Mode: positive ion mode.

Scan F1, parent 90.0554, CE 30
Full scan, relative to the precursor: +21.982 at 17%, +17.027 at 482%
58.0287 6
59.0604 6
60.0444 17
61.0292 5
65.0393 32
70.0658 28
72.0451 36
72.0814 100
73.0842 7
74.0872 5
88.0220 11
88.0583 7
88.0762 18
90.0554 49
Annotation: C3H8NO2+; most likely C3H7NO2 as [M+H]+. No structure assigned. Much of the strong signal is not assigned to this ion. Retention time: 7.8 min.

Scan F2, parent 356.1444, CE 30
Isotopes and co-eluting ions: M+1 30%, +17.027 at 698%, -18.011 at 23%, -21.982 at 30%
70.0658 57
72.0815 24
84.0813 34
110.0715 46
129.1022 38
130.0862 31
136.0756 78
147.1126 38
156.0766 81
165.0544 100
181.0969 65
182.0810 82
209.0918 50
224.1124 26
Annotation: Ranked ion formulas (unconfirmed): C15H22N3O7+ (score 0.67, explains 97%). Top candidate: [M+H]+ of C15H21N3O7. Under C15H22N3O7+: fragment formulas: 224.1124 C8H18NO6+, 209.0918 C10H13N2O3+, 182.0810 C9H12NO3+, 181.0969 C9H13N2O2+, 165.0544 C9H9O3+, 156.0766 C6H10N3O2+, 147.1126 C6H15N2O2+, 136.0756 C8H10NO+, 130.0862 C6H12NO2+, 129.1022 C6H13N2O+, 110.0715 C5H8N3+, 84.0813 C5H10N+, 72.0815 C4H10N+, 70.0658 C4H8N+. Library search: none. Retention time: 7.8 min.

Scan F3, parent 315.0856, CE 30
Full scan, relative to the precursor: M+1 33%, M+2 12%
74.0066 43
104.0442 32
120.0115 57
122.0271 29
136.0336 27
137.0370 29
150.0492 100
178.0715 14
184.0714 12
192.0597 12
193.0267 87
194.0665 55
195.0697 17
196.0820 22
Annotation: No formula scored well. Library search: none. Retention time: 7.9 min.

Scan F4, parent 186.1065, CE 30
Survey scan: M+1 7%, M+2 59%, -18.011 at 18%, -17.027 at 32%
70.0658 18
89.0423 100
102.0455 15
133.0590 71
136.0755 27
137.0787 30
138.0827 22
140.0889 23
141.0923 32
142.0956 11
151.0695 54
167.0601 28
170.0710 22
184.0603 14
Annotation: Mass differences fit H2O + NH3 to 151.0695. Fragments with one fitting formula: 70.0658 C4H8N+. Possible markers: 70.0658 (proline immonium). No formula scored well. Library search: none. Retention time: 7.9 min.

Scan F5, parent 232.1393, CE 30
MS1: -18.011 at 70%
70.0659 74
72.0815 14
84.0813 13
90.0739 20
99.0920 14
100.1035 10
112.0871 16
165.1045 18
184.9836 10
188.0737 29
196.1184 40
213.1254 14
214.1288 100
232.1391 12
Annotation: Mass differences fit H2O to 214.1288, 2 H2O to 196.1184. Fragments with one fitting formula: 112.0871 C5H10N3+, 99.0920 C5H11N2+, 72.0815 C4H10N+. No formula scored well. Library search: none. Retention time: 7.9 min.

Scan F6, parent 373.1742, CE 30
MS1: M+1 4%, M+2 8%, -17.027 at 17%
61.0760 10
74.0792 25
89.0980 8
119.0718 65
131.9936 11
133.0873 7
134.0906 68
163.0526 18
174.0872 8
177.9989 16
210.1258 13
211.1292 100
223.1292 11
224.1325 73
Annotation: Fragments with one fitting formula: 174.0872 C6H12N3O3+, 61.0760 C2H9N2+. No formula scored well. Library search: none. Retention time: 7.9 min.

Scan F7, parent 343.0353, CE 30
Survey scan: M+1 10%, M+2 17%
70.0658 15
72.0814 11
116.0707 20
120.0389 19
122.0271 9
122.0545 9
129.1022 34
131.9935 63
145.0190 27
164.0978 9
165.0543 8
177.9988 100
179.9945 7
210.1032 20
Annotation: Fragments with one fitting formula: 129.1022 C6H13N2O+, 116.0707 C5H10NO2+, 72.0814 C4H10N+, 70.0658 C4H8N+. Possible markers: 70.0658 (proline immonium). No formula scored well. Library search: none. Retention time: 7.9 min.

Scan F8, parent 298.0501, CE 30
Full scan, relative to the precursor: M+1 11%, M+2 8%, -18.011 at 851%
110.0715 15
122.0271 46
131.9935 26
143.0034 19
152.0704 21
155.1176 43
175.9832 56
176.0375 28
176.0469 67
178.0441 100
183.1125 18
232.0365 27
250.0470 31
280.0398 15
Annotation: Mass differences fit H2O to 280.0398, CH4S to 250.0470. Fragments with one fitting formula: 152.0704 C8H10NO2+, 110.0715 C5H8N3+. No formula scored well. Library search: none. Retention time: 7.9 min.

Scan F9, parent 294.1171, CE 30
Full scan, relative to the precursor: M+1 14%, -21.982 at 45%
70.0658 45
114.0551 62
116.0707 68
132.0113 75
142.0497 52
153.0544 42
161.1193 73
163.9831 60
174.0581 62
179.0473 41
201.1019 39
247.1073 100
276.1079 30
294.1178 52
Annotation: Mass differences fit H2O to 276.1079, C6H12O6 to 114.0551. Fragments with one fitting formula: 142.0497 C6H8NO3+, 116.0707 C5H10NO2+, 114.0551 C5H8NO2+, 70.0658 C4H8N+. Possible markers: 70.0658 (proline immonium). No formula scored well. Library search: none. Retention time: 7.9 min.

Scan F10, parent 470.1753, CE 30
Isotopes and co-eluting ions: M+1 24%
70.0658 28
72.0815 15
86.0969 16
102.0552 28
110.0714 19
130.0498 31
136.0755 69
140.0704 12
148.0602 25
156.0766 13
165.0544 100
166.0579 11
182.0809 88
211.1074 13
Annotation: Fragments with one fitting formula: 156.0766 C6H10N3O2+, 140.0704 C7H10NO2+, 136.0755 C8H10NO+, 130.0498 C5H8NO3+, 110.0714 C5H8N3+, 102.0552 C4H8NO2+, 86.0969 C5H12N+, 72.0815 C4H10N+, 70.0658 C4H8N+. Possible markers: 136.0755 (tyrosine immonium), 110.0714 (histidine immonium), 86.0969 (leucine or isoleucine immonium). Ranked ion formulas (unconfirmed): C20H28N3O10+ (score 0.13, explains 97%). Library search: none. Retention time: 7.9 min.

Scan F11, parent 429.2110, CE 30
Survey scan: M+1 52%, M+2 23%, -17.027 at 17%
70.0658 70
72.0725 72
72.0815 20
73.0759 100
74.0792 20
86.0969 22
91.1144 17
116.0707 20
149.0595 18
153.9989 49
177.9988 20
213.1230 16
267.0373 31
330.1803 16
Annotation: Fragments with one fitting formula: 116.0707 C5H10NO2+, 86.0969 C5H12N+, 73.0759 C3H9N2+, 72.0815 C4H10N+, 70.0658 C4H8N+. Possible markers: 86.0969 (leucine or isoleucine immonium), 70.0658 (proline immonium). No formula scored well. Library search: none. Retention time: 7.9 min.

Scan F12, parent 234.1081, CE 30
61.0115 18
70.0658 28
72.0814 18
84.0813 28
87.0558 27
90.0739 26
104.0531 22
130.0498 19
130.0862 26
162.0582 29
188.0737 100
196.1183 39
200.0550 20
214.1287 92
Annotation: Ion formula probably C8H16N3O5+. The call may need more than this one scan. Much of the strong signal is not assigned to this ion. The spectrum may be mixed. Retention time: 8.0 min.

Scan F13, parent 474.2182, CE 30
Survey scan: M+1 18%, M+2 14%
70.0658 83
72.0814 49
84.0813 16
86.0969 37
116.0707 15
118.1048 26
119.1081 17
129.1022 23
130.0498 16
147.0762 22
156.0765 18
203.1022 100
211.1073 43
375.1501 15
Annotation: Fragments with one fitting formula: 156.0765 C6H10N3O2+, 147.0762 C5H11N2O3+, 130.0498 C5H8NO3+, 129.1022 C6H13N2O+, 116.0707 C5H10NO2+, 86.0969 C5H12N+, 84.0813 C5H10N+, 72.0814 C4H10N+, 70.0658 C4H8N+. Possible markers: 86.0969 (leucine or isoleucine immonium), 84.0813 (lysine or pipecolate immonium), 70.0658 (proline immonium). No formula scored well. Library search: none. Retention time: 8.0 min.

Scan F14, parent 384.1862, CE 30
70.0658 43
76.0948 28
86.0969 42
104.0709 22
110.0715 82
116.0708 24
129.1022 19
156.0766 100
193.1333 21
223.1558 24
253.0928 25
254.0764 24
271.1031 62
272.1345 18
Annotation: Fragments with one fitting formula: 156.0766 C6H10N3O2+, 129.1022 C6H13N2O+, 116.0708 C5H10NO2+, 110.0715 C5H8N3+, 104.0709 C4H10NO2+, 86.0969 C5H12N+, 70.0658 C4H8N+. Possible markers: 110.0715 (histidine immonium), 86.0969 (leucine or isoleucine immonium), 70.0658 (proline immonium). No formula scored well. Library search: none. Retention time: 8.0 min.

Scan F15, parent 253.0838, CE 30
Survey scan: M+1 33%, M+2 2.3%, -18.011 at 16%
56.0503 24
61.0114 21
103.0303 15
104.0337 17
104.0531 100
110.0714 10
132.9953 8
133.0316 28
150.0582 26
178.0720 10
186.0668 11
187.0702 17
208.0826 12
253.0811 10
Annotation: Fragments with one fitting formula: 110.0714 C5H8N3+, 104.0337 C3H6NO3+. No formula scored well. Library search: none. Retention time: 8.0 min.

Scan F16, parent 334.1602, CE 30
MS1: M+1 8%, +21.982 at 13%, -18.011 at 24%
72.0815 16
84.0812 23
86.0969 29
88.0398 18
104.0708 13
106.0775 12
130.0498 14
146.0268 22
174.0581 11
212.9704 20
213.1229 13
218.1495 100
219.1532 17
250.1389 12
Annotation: Ion formula probably C13H24N3O7+. The call may need more than this one scan. Retention time: 8.0 min.
Peaks:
72.0815 C4H10N+
84.0812 C5H10N+
86.0969 C5H12N+
88.0398 C3H6NO2+
104.0708 C4H10NO2+
106.0775 C8H10+•
130.0498 C5H8NO3+
213.1229 C10H17N2O3+
218.1495 C9H20N3O3+
250.1389 C9H20N3O5+ (C4H4O2 lost)

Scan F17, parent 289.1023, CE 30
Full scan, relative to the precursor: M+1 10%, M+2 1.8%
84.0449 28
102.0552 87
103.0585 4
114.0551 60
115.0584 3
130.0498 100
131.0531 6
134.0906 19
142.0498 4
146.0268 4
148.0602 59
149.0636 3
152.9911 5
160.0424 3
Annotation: C11H17N2O7+; most likely C11H16N2O7 as [M+H]+. No structure assigned. Retention time: 8.0 min.
Peaks:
84.0449 C4H6NO+
102.0552 C4H8NO2+
114.0551 C5H8NO2+
130.0498 C5H8NO3+
142.0498 C6H8NO3+
148.0602 C5H10NO4+

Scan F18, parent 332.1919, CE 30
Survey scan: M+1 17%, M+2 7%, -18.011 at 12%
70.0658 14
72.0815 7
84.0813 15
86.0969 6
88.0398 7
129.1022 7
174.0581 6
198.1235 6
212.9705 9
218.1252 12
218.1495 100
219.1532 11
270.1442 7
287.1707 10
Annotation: Ranked ion formulas (unconfirmed): C13H26N5O5+ (score 0.89, explains 82%). Top candidate: [M+H]+ of C13H25N5O5. Under C13H26N5O5+: assigned ions: 287.1707 C12H23N4O4+, 270.1442 C12H20N3O4+, 218.1495 C9H20N3O3+, 218.1252 C7H16N5O3+, 198.1235 C9H16N3O2+, 129.1022 C6H13N2O+, 88.0398 C3H6NO2+, 86.0969 C5H12N+, 84.0813 C5H10N+, 72.0815 C4H10N+, 70.0658 C4H8N+. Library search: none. Retention time: 8.1 min.

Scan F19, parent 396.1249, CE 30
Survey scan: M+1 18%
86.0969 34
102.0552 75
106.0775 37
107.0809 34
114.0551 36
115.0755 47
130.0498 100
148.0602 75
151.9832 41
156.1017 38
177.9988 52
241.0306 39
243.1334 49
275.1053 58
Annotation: Fragments with one fitting formula: 156.1017 C8H14NO2+, 130.0498 C5H8NO3+, 115.0755 C6H11O2+, 114.0551 C5H8NO2+, 102.0552 C4H8NO2+, 86.0969 C5H12N+. Possible markers: 86.0969 (leucine or isoleucine immonium). Ranked ion formulas (unconfirmed): C13H22N3O11+ (score 0.40, explains 86%). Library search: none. Retention time: 8.1 min.

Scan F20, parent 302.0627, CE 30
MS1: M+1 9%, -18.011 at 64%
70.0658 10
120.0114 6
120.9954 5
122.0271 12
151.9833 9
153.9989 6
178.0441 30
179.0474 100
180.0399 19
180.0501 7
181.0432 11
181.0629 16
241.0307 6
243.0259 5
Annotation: Fragments with one fitting formula: 70.0658 C4H8N+. No formula scored well. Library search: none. Retention time: 8.1 min.

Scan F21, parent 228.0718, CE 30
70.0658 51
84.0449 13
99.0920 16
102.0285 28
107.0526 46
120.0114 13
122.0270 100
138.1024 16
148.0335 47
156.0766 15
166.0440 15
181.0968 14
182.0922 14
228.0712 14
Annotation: Fragments with one fitting formula: 156.0766 C6H10N3O2+. No formula scored well. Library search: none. The spectrum may be mixed. Retention time: 8.1 min.

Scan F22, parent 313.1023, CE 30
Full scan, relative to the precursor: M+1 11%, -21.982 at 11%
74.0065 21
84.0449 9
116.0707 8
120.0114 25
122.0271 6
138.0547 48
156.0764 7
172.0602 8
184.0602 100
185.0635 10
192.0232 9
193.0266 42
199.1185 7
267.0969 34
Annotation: C13H17N2O7+; most likely C13H16N2O7 as [M+H]+. No structure assigned. Retention time: 8.1 min.
Peaks:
84.0449 C4H6NO+
116.0707 C5H10NO2+
138.0547 C7H8NO2+
172.0602 C7H10NO4+
184.0602 C8H10NO4+
267.0969 C12H15N2O5+ (CH2O2 lost)

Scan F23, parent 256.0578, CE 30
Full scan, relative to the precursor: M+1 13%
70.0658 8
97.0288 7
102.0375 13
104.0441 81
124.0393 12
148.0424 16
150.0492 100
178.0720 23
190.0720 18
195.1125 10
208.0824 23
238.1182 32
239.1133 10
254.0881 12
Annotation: Fragments with one fitting formula: 124.0393 C6H6NO2+, 97.0288 C5H5O2+, 70.0658 C4H8N+. No formula scored well. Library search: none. Retention time: 8.1 min.

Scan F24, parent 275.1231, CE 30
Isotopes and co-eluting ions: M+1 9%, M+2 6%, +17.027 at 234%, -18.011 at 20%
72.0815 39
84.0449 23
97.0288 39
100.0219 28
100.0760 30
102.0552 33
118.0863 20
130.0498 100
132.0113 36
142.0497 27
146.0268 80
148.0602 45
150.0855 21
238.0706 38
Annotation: Ion formula probably C11H19N2O6+. The call may need more than this one scan. Retention time: 8.2 min.
Structure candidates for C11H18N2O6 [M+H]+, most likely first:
CC(C)C(NC(=O)CCC(NC=O)C(=O)O)C(=O)O (in silico), p=0.10
other, p=0.90
Peaks:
72.0815 C4H10N+
84.0449 C4H6NO+
97.0288 C5H5O2+
100.0760 C5H10NO+
102.0552 C4H8NO2+
118.0863 C5H12NO2+
130.0498 C5H8NO3+
142.0497 C6H8NO3+
148.0602 C5H10NO4+

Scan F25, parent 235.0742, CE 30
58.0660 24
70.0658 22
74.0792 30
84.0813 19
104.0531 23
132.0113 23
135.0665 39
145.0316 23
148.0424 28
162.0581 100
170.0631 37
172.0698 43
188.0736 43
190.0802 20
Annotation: Ion formula probably C8H15N2O4S+. The spectrum may be mixed. Retention time: 8.2 min.
Peaks:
58.0660 C3H8N+
70.0658 C4H8N+
84.0813 C5H10N+
104.0531 C4H10NS+
132.0113 C4H6NO2S+
145.0316 C6H9O2S+ (C2H6N2O2 lost)
148.0424 C5H10NO2S+ (C3H5NO2 lost)
162.0581 C6H12NO2S+ (C2H3NO2 lost)

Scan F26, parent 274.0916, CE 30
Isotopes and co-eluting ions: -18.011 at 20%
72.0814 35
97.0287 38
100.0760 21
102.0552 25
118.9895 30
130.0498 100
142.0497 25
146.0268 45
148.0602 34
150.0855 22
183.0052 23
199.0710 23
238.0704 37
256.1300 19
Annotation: Ion formula probably C11H16NO7+. The call may need more than this one scan. Retention time: 8.2 min.
Structure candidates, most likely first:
N-acetylneuraminate, CC(=O)NC1C(O)CC(O)(C(=O)O)OC1C(O)C(O)CO as [M+H-2H2O]+, p=0.19
5-N-Acetyl-2-deoxy-2,3-didehydro-neuraminic acid, CC(=O)NC1C(O)C=C(C(=O)O)OC1C(O)C(O)CO as [M+H-H2O]+, p=0.13
CC(=O)NC1C2CC(O)(OC1C(O)C(O)CO)C(=O)O2 as [M+H-H2O]+, p=0.03
other, p=0.65
Peaks:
72.0814 C4H10N+
97.0287 C5H5O2+
100.0760 C5H10NO+
102.0552 C4H8NO2+
130.0498 C5H8NO3+
142.0497 C6H8NO3+
148.0602 C5H10NO4+
238.0704 C11H12NO5+ (2 H2O lost)

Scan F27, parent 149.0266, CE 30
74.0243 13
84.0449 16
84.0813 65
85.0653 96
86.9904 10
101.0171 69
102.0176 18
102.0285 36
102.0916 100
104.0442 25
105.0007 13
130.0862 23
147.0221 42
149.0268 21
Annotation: Fragments with one fitting formula: 85.0653 C5H9O+, 74.0243 C2H4NO2+. No formula scored well. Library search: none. The spectrum may be mixed. Retention time: 8.2 min.

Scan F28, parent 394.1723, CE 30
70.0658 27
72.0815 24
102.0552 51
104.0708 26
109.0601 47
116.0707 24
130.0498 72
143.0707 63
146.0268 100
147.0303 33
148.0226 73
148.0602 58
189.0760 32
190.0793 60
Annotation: Fragments with one fitting formula: 143.0707 C7H11O3+, 130.0498 C5H8NO3+, 116.0707 C5H10NO2+, 104.0708 C4H10NO2+, 102.0552 C4H8NO2+, 72.0815 C4H10N+, 70.0658 C4H8N+. Possible markers: 70.0658 (proline immonium). No formula scored well. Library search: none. The spectrum may be mixed. Retention time: 8.2 min.

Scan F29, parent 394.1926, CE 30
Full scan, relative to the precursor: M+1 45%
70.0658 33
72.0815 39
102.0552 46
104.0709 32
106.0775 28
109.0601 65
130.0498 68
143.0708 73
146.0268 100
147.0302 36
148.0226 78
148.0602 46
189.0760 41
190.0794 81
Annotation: Fragments with one fitting formula: 143.0708 C7H11O3+, 130.0498 C5H8NO3+, 104.0709 C4H10NO2+, 102.0552 C4H8NO2+, 72.0815 C4H10N+, 70.0658 C4H8N+. Possible markers: 70.0658 (proline immonium). No formula scored well. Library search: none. Retention time: 8.2 min.

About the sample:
Source: Mus musculus gut microbiota
Acquired on: Thermo Q Exactive Orbitrap
Material: culture medium of fecal microbiota
Treatment: 13C-inulin
Time: 24 h
Method: HILIC positive mode
Dose: 4 g/L
Sample: chromatography: HILIC; SeQuant ZIC-HILIC (150 x 2.1mm, 5um)
Dataset: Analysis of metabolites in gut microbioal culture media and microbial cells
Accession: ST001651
